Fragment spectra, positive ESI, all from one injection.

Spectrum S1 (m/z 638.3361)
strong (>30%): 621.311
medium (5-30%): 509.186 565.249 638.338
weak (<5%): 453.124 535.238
Tentative composition C33H54NO7P2+. Retention 4.9 min.
Annotated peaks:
m/z 509.186 C25H35O7P2+ (loss of C8H19N)
m/z 565.249 C29H43O7P2+ (loss of C4H11N)
m/z 621.311 C33H51O7P2+ (loss of NH3)
m/z 638.338 C33H54NO7P2+ precursor
Candidates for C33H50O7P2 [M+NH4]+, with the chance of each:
CC(C)(C)c1ccc(OP2OCC3(CO2)COP(=O)(Oc2ccc(C(C)(C)C)cc2C(C)(C)C)OC3)c(C(C)(C)C)c1 (39%)
none of these (61%)

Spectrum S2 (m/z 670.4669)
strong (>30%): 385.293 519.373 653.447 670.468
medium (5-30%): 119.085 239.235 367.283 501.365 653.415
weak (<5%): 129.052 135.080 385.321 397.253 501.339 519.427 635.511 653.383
Tentative composition C40H64NO7+. Retention 5.1 min.
Annotated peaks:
m/z 119.085 C9H11+
m/z 239.235 C16H31O+
m/z 367.283 C22H39O4+
m/z 385.293 C22H41O5+
m/z 519.373 C34H49NO3+•
m/z 670.468 C40H64NO7+ precursor

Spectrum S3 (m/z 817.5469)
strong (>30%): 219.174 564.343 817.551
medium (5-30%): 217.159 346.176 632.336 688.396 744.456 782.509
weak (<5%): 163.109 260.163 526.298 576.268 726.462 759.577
C48H73N4O7+; most likely C48H69N3O7 as [M+NH4]+. No structure assigned. Class: Benzene and substituted derivatives. Retention 5.3 min.
Annotated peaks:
m/z 217.159 C15H21O+
m/z 219.174 C15H23O+
m/z 260.163 C16H22NO2+
m/z 346.176 C18H24N3O4+
m/z 564.343 C33H46N3O5+
m/z 632.336 C36H46N3O7+ (loss of C12H27N)
m/z 688.396 C40H54N3O7+ (loss of C8H19N)
m/z 744.456 C44H62N3O7+ (loss of C4H11N)
m/z 782.509 C48H68N3O6+ (loss of H2O + NH3)
m/z 817.551 C48H73N4O7+ precursor
Candidates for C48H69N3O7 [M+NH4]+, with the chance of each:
CC(C)(C)c1cc(Cn2c(=O)n(Cc3cc(C(C)(C)C)c(O)c(C(C)(C)C)c3)c(=O)n(C(O)c3cc(C(C)(C)C)c(O)c(C(C)(C)C)c3)c2=O)cc(C(C)(C)C)c1O (in silico) (12%)
CC(C)(C)c1cc(Cn2c(=O)n(Cc3cc(C(C)(C)C)c(O)c(C(C)(C)C)c3)c(=O)n(Cc3cc(C(C)(C)C)c(O)c(C(C)(C)CO)c3)c2=O)cc(C(C)(C)C)c1O (in silico) (4%)
none of these (84%)

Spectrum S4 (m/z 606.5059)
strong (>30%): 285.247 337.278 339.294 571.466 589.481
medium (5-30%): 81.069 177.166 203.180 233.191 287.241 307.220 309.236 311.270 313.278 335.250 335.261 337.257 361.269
The ion is C37H68NO5+. A better scan would help confirm this. Retention 6.9 min.

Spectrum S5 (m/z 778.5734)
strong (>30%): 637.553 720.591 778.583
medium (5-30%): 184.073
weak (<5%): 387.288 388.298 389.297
Mass differences fit C2H8NO4P to 637.553. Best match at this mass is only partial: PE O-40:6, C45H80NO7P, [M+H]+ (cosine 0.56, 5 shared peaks). Retention 7.0 min.

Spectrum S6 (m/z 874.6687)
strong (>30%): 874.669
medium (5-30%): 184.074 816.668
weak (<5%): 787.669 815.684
Tentative composition C52H93NO7P+. Retention 7.7 min.

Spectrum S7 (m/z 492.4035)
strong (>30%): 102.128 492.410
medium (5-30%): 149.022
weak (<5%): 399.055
Low-mass fragments fit 102.128 C6H16N+. Ranked ion formulas (unconfirmed): C30H54NO4+ 0.60. Top candidate: [M+H]+ of C30H53NO4. Retention 8.4 min.

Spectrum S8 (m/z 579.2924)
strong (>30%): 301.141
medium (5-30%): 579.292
Tentative composition C32H44NaO8+. A better scan would help confirm this. Retention 8.4 min.
Annotated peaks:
m/z 301.141 C16H22NaO4+
m/z 579.292 C32H44NaO8+ precursor

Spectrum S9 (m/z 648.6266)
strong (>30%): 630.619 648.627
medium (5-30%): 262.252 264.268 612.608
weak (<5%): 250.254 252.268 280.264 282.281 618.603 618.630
Tentatively the lipid Cer 42:2;O2 (C42H81NO3, [M+H]+). Retention 8.6 min.
Annotated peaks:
m/z 262.252 C18H32N+
m/z 264.268 C18H34N+
m/z 612.608 C42H78NO+ (loss of 2 H2O)
m/z 630.619 C42H80NO2+ (loss of H2O)
m/z 648.627 C42H82NO3+ precursor

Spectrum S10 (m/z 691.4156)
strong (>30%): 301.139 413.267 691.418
Tentative composition C40H60NaO8+. A better scan would help confirm this. Retention 8.7 min.

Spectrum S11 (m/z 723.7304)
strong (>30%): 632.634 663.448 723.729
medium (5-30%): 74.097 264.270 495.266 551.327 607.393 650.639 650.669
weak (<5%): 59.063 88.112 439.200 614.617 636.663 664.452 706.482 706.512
Low-mass fragments fit 88.112 C5H14N+, 74.097 C4H12N+. Retention 8.9 min.

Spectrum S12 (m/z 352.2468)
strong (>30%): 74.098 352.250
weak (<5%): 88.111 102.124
Tentative composition C20H34NO4+. A better scan would help confirm this. Retention 11.1 min.

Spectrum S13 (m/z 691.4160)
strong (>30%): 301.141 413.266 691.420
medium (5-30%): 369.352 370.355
Tentative composition C40H60NaO8+. Retention 11.4 min.
Annotated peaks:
m/z 301.141 C16H22NaO4+
m/z 369.352 C27H45+
m/z 413.266 C24H38NaO4+
m/z 691.420 C40H60NaO8+ precursor

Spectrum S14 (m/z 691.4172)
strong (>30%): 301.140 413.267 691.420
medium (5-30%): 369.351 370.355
Tentative composition C40H60NaO8+. Retention 11.6 min.
Annotated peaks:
m/z 301.140 C16H22NaO4+
m/z 691.420 C40H60NaO8+ precursor

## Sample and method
Species: Homo sapiens
Clinical group: Pre-diabetic
Method: reversed-phase LC-MS QTOF positive mode
Material: plasma
Neuropathy: no neuropathy
Data set: Metabolomics Workbench ST000744 - GNPS - Metabolomics of intensive weight management clinic (IWMC) weight loss
Repository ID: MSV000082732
